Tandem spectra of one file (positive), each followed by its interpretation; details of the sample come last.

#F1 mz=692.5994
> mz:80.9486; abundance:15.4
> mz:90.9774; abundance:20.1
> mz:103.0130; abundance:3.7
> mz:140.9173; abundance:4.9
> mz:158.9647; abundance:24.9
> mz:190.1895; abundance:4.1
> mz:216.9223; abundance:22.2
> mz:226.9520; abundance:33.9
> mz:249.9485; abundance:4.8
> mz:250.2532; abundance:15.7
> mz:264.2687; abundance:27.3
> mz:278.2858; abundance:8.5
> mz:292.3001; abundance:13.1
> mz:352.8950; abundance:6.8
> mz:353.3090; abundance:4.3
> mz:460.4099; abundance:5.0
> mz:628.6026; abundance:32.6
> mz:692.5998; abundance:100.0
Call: Likely inorganic or metal-containing ion. RT = 353 s

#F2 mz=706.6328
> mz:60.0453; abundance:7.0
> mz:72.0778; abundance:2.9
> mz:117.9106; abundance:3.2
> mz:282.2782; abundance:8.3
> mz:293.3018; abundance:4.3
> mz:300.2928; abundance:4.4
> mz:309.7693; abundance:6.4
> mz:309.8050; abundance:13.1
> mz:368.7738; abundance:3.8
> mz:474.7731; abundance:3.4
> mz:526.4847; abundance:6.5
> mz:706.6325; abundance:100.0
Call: The ion is C42H85NNaO5+. This ion alone may not settle the call. RT = 357 s

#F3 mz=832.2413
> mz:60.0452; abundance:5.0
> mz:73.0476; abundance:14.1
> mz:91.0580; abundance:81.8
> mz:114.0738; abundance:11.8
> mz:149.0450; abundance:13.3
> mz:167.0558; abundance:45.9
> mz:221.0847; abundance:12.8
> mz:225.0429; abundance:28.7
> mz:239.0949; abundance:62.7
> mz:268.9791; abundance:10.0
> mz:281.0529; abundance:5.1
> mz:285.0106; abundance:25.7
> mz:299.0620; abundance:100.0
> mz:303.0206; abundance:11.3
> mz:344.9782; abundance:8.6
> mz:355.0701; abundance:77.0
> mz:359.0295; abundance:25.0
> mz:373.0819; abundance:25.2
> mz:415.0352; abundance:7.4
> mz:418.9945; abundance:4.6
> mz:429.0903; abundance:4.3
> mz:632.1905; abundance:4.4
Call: Likely siloxane background ion. RT = 358 s

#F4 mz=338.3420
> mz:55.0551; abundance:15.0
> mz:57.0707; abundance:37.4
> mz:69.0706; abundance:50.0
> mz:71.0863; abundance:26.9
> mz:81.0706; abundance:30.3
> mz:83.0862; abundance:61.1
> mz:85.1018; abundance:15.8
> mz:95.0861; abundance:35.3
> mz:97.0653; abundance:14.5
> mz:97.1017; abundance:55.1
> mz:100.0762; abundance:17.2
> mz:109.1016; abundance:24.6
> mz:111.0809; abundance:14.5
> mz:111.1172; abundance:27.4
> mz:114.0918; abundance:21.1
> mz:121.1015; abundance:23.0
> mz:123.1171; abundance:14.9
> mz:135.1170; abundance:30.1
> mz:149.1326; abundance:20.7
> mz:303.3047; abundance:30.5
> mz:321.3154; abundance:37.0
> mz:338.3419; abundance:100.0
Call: C22H44NO+; most likely C22H43NO as [M+H]+. No structure assigned. Class: Fatty Acyls. RT = 363 s.
Assigned peaks: 55.0551 C4H7+ | 57.0707 C4H9+ | 69.0706 C5H9+ | 71.0863 C5H11+ | 81.0706 C6H9+ | 83.0862 C6H11+ | 85.1018 C6H13+ | 95.0861 C7H11+ | 97.0653 C6H9O+ | 97.1017 C7H13+ | 100.0762 C5H10NO+ | 109.1016 C8H13+ | 111.0809 C7H11O+ | 111.1172 C8H15+ | 114.0918 C6H12NO+ | 121.1015 C9H13+ | 123.1171 C9H15+ | 135.1170 C10H15+ | 149.1326 C11H17+ | 303.3047 C22H39+ (loss of H2O + NH3) | 321.3154 C22H41O+ (loss of NH3) | 338.3419 C22H44NO+ (precursor)

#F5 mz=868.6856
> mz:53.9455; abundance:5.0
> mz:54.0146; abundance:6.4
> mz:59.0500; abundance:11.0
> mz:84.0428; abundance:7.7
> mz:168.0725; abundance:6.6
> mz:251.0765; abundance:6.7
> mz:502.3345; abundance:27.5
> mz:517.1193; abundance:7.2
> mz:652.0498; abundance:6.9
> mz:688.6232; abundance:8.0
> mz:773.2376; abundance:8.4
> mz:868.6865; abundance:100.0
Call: Likely the lipid HexCer 42:0;O4 (C48H95NO10, [M+Na]+). This ion alone may not settle the call. RT = 364 s.
Assigned peaks: 59.0500 C3H7O+ | 84.0428 C2H7NNaO+ | 251.0765 C9H15O8+ | 502.3345 C24H49NNaO8+ | 688.6232 C42H83NNaO4+ | 868.6865 C48H95NNaO10+ (precursor)

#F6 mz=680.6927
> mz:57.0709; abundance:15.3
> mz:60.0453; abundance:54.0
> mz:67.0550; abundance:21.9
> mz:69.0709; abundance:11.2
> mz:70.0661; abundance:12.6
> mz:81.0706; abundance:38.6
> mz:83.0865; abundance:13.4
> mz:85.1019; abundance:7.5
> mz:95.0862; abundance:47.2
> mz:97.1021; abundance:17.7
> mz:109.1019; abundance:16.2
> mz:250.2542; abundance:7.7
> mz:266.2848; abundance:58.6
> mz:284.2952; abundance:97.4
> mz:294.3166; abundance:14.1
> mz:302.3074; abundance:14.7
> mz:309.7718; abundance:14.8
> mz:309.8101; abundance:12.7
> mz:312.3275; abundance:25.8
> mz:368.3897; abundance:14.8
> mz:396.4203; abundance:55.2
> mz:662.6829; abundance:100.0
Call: Tentatively the lipid Cer 44:0;O2 (C44H89NO3, [M+H]+). RT = 366 s.
Assigned peaks: 57.0709 C4H9+ | 60.0453 C2H6NO+ | 67.0550 C5H7+ | 69.0709 C5H9+ | 70.0661 C4H8N+ | 81.0706 C6H9+ | 83.0865 C6H11+ | 85.1019 C6H13+ | 95.0862 C7H11+ | 97.1021 C7H13+ | 109.1019 C8H13+ | 250.2542 C17H32N+ | 266.2848 C18H36N+ | 284.2952 C18H38NO+ | 294.3166 C20H40N+ | 312.3275 C20H42NO+ | 368.3897 C24H50NO+ | 396.4203 C26H54NO+ | 662.6829 C44H88NO2+ (loss of H2O)

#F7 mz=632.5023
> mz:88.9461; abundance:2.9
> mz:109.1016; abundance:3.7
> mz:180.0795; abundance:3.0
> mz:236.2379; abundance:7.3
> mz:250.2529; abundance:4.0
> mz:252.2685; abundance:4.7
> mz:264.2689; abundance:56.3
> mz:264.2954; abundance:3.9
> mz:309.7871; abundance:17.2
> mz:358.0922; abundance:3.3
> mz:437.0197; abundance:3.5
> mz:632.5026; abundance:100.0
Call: [M+H]+ of C35H70NO6P; a weak lead is CCCCCCCCCCCCCC=CC(O)C(COP(=O)(O)OC)NC(=O)CCCCCCCCCCCCCCC or something close to it. RT = 371 s.
Structure candidates for C35H70NO6P [M+H]+, most likely first: 0.53 CCCCCCCCCCCCCC=CC(O)C(COP(=O)(O)OC)NC(=O)CCCCCCCCCCCCCCC | 0.05 CCCCCCCCCCCCCC=CC(OC)C(COP(=O)(O)O)NC(=O)CCCCCCCCCCCCCCC | 0.42 something else
Assigned peaks: 109.1016 C8H13+ | 180.0795 C6H15NO3P+ | 236.2379 C16H30N+ | 250.2529 C17H32N+ | 252.2685 C17H34N+ | 264.2689 C18H34N+ | 632.5026 C35H71NO6P+ (precursor)

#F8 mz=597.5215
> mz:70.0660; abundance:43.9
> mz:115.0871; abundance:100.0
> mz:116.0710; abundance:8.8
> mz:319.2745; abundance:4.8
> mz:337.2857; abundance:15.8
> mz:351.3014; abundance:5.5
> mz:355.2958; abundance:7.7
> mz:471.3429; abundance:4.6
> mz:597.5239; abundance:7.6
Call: C35H69N2O5+; most likely C35H68N2O5 as [M+H]+. No structure assigned. Class: Carboxylic acids and derivatives. RT = 372 s.
Structure candidates for C35H68N2O5 [M+H]+, most likely first: 0.10 CCCCCCCCCCCCC(CC(=O)NC(CCCN)C(=O)O)OC(=O)CCCCCCCCCCCC(C)C (in silico) | 0.05 CC(C)CCCCCCCCCCCC(=O)OC(CCCCCCCCCC(C)C)CC(=O)NC(CCCN)C(=O)O (in silico) | 0.03 CCCCCCCCCCCCCCC(=O)OC(CCCCCCC)CCCCCCC(=O)NC(CCCN)C(=O)O | 0.03 5-amino-2-(9-undecanoyloxynonadecanoylamino)pentanoic acid, CCCCCCCCCCC(=O)OC(CCCCCCCCCC)CCCCCCCC(=O)NC(CCCN)C(=O)O | 0.79 something else
Assigned peaks: 70.0660 C4H8N+ | 115.0871 C5H11N2O+ | 116.0710 C5H10NO2+ | 319.2745 C20H35N2O+ | 337.2857 C20H37N2O2+ | 351.3014 C21H39N2O2+ | 355.2958 C20H39N2O3+ | 597.5239 C35H69N2O5+ (precursor)

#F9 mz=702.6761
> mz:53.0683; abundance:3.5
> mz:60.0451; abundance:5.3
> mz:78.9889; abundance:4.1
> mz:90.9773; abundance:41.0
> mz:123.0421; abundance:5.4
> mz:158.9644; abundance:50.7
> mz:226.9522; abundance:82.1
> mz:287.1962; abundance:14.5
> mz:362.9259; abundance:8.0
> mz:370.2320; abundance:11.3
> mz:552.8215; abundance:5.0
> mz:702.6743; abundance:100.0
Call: The ion is C44H89NNaO3+. This ion alone may not settle the call. Some main peaks are unassigned, so the spectrum may be mixed. RT = 374 s

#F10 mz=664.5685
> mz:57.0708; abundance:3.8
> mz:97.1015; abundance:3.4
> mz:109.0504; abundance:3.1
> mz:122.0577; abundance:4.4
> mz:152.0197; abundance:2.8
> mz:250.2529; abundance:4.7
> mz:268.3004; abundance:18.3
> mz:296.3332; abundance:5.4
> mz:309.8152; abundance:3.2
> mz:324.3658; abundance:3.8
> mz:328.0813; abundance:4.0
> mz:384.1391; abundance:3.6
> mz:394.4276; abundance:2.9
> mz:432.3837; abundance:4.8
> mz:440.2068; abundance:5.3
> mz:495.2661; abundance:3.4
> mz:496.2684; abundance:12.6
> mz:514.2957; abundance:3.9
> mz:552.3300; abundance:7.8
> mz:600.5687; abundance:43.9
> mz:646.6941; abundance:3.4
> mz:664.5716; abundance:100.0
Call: Ion formula probably C39H79NNaO3S+. This ion alone may not settle the call. RT = 377 s.
Assigned peaks: 57.0708 C4H9+ | 97.1015 C7H13+ | 122.0577 C5H9NNaO+ | 250.2529 C17H32N+ | 268.3004 C18H38N+ | 432.3837 C26H51NNaO2+ | 600.5687 C38H75NNaO2+ (loss of CH4OS) | 664.5716 C39H79NNaO3S+ (precursor)

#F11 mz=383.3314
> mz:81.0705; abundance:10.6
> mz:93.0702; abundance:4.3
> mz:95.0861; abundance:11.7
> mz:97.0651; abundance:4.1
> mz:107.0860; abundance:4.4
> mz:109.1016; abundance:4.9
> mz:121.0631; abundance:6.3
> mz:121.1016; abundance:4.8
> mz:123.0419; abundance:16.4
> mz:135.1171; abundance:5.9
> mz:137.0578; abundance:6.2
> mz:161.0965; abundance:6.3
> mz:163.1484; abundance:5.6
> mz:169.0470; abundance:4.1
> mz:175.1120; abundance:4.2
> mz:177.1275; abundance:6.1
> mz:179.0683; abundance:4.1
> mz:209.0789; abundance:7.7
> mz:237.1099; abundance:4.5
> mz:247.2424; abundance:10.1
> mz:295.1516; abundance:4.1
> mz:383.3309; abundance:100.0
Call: The ion is C27H43O+. RT = 378 s.
Structure candidates, most likely first: 0.16 Cholest-4,6-Dien-3-One, CC(C)CCCC(C)C1CCC2C3C=CC4=CC(=O)CCC4(C)C3CCC12C as [M+H]+ | 0.05 CC(C)CCCC(C)C1CCC2C3C=CC4=CC(O)=CCC4(C)C3CCC12C as [M+H]+ | 0.04 alfacalcidol, C=C1C(=CC=C2CCCC3(C)C2CCC3C(C)CCCC(C)C)CC(O)CC1O as [M+H-H2O]+ | 0.04 CC(C)CCCC(C)C1CCC2C3=CC=C4CC(=O)CCC4(C)C3CCC21C as [M+H]+ | 0.71 something else
Assigned peaks: 81.0705 C6H9+ | 93.0702 C7H9+ | 95.0861 C7H11+ | 97.0651 C6H9O+ | 107.0860 C8H11+ | 109.1016 C8H13+ | 121.1016 C9H13+ | 135.1171 C10H15+ | 161.0965 C11H13O+ | 163.1484 C12H19+ | 175.1120 C12H15O+ | 177.1275 C12H17O+ | 247.2424 C18H31+ | 383.3309 C27H43O+ (precursor)

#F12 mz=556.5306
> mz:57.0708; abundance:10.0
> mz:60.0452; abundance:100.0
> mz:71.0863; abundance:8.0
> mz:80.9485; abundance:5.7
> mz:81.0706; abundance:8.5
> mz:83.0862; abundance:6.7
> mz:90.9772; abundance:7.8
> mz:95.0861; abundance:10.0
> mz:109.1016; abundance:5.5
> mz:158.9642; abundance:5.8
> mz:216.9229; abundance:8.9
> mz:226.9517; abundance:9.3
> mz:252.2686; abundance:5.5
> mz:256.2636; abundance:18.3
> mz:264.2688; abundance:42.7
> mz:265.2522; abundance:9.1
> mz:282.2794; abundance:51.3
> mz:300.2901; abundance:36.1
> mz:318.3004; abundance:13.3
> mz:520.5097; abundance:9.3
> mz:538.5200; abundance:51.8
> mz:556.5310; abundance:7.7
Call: Likely the lipid Cer 34:0;O3 (C34H69NO4, [M+H]+). RT = 395 s.
Assigned peaks: 57.0708 C4H9+ | 60.0452 C2H6NO+ | 71.0863 C5H11+ | 81.0706 C6H9+ | 83.0862 C6H11+ | 95.0861 C7H11+ | 109.1016 C8H13+ | 252.2686 C17H34N+ | 256.2636 C16H34NO+ | 264.2688 C18H34N+ | 265.2522 C18H33O+ | 282.2794 C18H36NO+ | 300.2901 C18H38NO2+ | 318.3004 C18H40NO3+ | 520.5097 C34H66NO2+ (loss of 2 H2O) | 538.5200 C34H68NO3+ (loss of H2O) | 556.5310 C34H70NO4+ (precursor)

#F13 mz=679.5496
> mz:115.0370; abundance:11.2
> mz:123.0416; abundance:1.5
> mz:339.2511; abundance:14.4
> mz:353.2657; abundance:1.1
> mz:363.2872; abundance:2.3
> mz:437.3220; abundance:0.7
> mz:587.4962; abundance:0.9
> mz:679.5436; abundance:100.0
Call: Candidate ion formulas, none certain: C39H76NaO7+ (score 0.40, explains 82%). RT = 401 s

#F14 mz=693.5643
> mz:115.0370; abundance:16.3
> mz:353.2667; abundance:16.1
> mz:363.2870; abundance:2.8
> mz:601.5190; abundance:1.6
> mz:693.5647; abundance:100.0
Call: Ion formula probably C40H78NaO7+. RT = 411 s.
Assigned peaks: 115.0370 C3H8NaO3+ | 353.2667 C19H38NaO4+ | 363.2870 C21H40NaO3+ | 693.5647 C40H78NaO7+ (precursor)

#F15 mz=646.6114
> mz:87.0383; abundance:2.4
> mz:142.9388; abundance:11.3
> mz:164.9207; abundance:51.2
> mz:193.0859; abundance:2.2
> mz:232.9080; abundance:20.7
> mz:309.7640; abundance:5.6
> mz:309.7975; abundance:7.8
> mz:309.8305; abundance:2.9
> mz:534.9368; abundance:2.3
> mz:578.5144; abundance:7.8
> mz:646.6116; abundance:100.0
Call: Likely inorganic or metal-containing ion. RT = 417 s

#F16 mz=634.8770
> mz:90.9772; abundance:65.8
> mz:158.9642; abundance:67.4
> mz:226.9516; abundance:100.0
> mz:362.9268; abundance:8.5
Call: Likely inorganic or metal-containing ion. RT = 437 s

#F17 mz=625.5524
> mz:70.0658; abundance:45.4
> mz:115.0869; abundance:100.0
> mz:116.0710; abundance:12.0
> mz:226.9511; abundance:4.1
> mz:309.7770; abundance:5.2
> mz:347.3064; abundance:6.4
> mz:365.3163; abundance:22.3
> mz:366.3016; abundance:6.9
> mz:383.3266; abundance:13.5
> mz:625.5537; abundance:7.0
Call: C37H73N2O5+; most likely C37H72N2O5 as [M+H]+. No structure assigned. Class: Carboxylic acids and derivatives. RT = 441 s.
Structure candidates for C37H72N2O5 [M+H]+, most likely first: 0.19 Ornithine-containing lipid, CC(C)CCCCCCCCCCCC(=O)OC(CCCCCCCCCCCC(C)C)CC(=O)NC(CCCN)C(=O)O | 0.05 CCCCCCCCCCCCCCC(CC(=O)NC(CCCN)C(=O)O)OC(=O)CCCCCCCCCCCC(C)C (in silico) | 0.76 something else
Assigned peaks: 70.0658 C4H8N+ | 115.0869 C5H11N2O+ | 116.0710 C5H10NO2+ | 365.3163 C22H41N2O2+ | 366.3016 C22H40NO3+ | 383.3266 C22H43N2O3+ | 625.5537 C37H73N2O5+ (precursor)

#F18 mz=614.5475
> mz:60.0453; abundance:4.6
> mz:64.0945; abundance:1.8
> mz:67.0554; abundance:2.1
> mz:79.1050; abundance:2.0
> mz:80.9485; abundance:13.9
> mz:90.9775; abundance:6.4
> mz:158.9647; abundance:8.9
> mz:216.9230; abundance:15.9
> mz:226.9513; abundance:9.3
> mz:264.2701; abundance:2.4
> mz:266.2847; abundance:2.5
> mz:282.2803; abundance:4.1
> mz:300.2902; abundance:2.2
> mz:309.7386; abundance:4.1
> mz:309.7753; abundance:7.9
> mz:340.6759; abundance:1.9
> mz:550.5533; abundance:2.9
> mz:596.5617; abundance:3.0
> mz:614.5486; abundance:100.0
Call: Likely inorganic or metal-containing ion. RT = 442 s

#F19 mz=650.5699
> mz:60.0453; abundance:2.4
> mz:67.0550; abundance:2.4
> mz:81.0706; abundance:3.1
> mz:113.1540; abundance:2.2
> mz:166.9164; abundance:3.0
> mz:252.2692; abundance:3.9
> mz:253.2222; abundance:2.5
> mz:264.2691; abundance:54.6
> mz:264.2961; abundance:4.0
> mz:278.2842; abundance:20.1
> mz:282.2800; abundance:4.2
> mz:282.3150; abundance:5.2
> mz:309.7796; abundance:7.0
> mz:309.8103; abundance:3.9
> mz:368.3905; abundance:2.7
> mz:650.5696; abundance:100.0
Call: Tentatively the lipid Cer 38:0;O4 (C38H77NO5, [M+Na]+). This ion alone may not settle the call. RT = 458 s.
Assigned peaks: 60.0453 C2H6NO+ | 67.0550 C5H7+ | 81.0706 C6H9+ | 252.2692 C17H34N+ | 264.2691 C18H34N+ | 278.2842 C19H36N+ | 282.2800 C18H36NO+ | 282.3150 C19H40N+ | 368.3905 C24H50NO+ | 650.5696 C38H77NNaO5+ (precursor)

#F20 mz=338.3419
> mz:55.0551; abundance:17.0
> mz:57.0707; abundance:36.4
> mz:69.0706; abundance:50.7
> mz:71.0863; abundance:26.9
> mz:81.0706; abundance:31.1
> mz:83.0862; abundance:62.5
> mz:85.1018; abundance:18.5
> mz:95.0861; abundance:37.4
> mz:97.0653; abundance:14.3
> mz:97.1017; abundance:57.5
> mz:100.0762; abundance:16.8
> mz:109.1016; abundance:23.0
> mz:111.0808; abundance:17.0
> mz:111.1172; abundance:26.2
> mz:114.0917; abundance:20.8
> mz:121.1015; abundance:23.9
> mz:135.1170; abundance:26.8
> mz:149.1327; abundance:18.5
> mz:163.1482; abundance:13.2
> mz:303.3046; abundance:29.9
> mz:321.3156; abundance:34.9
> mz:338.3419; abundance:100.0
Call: C22H44NO+; most likely C22H43NO as [M+H]+. No structure assigned. Class: Fatty Acyls. RT = 458 s.
Assigned peaks: 55.0551 C4H7+ | 57.0707 C4H9+ | 69.0706 C5H9+ | 71.0863 C5H11+ | 81.0706 C6H9+ | 83.0862 C6H11+ | 85.1018 C6H13+ | 95.0861 C7H11+ | 97.0653 C6H9O+ | 97.1017 C7H13+ | 100.0762 C5H10NO+ | 109.1016 C8H13+ | 111.0808 C7H11O+ | 111.1172 C8H15+ | 114.0917 C6H12NO+ | 121.1015 C9H13+ | 135.1170 C10H15+ | 149.1327 C11H17+ | 163.1482 C12H19+ | 303.3046 C22H39+ (loss of H2O + NH3) | 321.3156 C22H41O+ (loss of NH3) | 338.3419 C22H44NO+ (precursor)

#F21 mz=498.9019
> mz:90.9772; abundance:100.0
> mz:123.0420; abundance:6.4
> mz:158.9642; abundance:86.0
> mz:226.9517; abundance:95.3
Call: Likely salt cluster ion: C7H7O14Na8+. RT = 460 s

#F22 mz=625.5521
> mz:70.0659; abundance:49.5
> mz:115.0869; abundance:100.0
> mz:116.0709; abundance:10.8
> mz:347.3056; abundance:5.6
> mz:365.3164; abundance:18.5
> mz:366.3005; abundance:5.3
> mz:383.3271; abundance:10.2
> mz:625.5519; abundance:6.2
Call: C37H73N2O5+; most likely C37H72N2O5 as [M+H]+. No structure assigned. Class: Carboxylic acids and derivatives. RT = 462 s.
Structure candidates for C37H72N2O5 [M+H]+, most likely first: 0.19 Ornithine-containing lipid, CC(C)CCCCCCCCCCCC(=O)OC(CCCCCCCCCCCC(C)C)CC(=O)NC(CCCN)C(=O)O | 0.05 CCCCCCCCCCCCCCC(CC(=O)NC(CCCN)C(=O)O)OC(=O)CCCCCCCCCCCC(C)C (in silico) | 0.76 something else
Assigned peaks: 70.0659 C4H8N+ | 115.0869 C5H11N2O+ | 116.0709 C5H10NO2+ | 365.3164 C22H41N2O2+ | 366.3005 C22H40NO3+ | 383.3271 C22H43N2O3+ | 625.5519 C37H73N2O5+ (precursor)

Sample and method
Sample origin: Mus musculus
Instrument: Q Exactive
Material: feces
Genotype: ApoE knockout
Dose: 0.3 uM
Treatment: spike-in Trp-CDCA
Project: ApoE KO additional experiments with bile acids
Keywords: Fecal, Mice, Bile acids
Accession: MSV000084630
